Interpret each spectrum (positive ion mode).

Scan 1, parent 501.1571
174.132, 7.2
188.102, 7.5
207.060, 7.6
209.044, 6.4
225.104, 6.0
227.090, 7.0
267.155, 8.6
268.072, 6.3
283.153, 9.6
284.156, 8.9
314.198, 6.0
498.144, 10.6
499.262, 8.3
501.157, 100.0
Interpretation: Tentative composition C20H30NaO13+. Another ion of the same compound would help confirm this. tR 166 s.

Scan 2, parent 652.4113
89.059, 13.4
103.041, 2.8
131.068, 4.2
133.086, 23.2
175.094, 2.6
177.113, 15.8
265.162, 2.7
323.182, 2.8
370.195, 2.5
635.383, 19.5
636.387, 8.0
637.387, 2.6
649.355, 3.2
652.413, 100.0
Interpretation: Precursor loses NH3 to 635.383. By mass alone: 89.059 C4H9O2+. Often a marker: 89.059 (polyethylene glycol unit); isomers are possible. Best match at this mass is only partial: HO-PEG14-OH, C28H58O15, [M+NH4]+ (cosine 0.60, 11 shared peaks). tR 198 s.

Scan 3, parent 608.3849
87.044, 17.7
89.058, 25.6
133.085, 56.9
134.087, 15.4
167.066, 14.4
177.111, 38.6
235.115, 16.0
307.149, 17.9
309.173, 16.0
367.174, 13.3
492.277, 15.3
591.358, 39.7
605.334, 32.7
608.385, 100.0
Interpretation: Ion formula C26H58NO14+; adduct and structure open. This scan alone may not settle the call. tR 196 s.

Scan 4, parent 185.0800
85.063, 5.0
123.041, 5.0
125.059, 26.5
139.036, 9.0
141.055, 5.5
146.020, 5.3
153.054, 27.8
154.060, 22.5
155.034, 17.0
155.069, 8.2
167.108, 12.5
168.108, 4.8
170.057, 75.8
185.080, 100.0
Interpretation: Tentative composition C9H13O4+. Likely class: Phenols. tR 185 s.
Chance of each structure for C9H12O4 [M+H]+: 3,4,5-Trimethoxyphenol, COc1cc(O)cc(OC)c1OC (0.09); ubiquinol-0, COc1c(O)cc(C)c(O)c1OC (0.04); none of these (0.87)
Peaks: 185.080 precursor; 170.057 C8H10O4+•; 155.069 C8H11O3+ (CH2O lost); 155.034 C7H7O4+ (C2H6 lost); 153.054 C8H9O3+ (CH4O lost); 141.055 C7H9O3+ (C2H4O lost); 125.059 C7H9O2+ (C2H4O2 lost)

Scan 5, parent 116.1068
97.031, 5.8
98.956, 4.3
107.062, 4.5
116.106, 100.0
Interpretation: Tentative composition C6H14NO+. tR 166 s.

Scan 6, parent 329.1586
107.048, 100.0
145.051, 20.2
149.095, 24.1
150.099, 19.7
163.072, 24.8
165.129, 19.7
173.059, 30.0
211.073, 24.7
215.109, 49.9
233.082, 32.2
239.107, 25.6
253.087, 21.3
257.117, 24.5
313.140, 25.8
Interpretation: Tentative composition C16H25O7+. This scan alone may not settle the call. tR 182 s.

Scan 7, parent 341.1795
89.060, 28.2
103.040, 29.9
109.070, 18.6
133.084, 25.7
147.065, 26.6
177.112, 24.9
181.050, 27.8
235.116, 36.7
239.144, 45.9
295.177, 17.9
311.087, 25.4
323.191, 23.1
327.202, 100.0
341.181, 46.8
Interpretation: By mass alone: 103.040 C4H7O3+, 89.060 C4H9O2+. Often a marker: 89.060 (polyethylene glycol unit); isomers are possible. tR 168 s.

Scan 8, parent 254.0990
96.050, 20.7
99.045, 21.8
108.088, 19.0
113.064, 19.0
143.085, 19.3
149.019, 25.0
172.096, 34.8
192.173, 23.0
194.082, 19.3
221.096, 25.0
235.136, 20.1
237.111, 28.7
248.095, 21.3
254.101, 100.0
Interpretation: Tentative composition C10H17NNaO5+. Another ion of the same compound would help confirm this. Much of the strong signal is not assigned to this ion. tR 181 s.

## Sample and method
Listed for the study as a whole: Homo sapiens, environmental samples
Acquired on: maXis
Preparation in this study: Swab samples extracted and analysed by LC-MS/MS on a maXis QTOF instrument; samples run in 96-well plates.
Material: house wall surface
Data set: Amazon skin and environmental samples
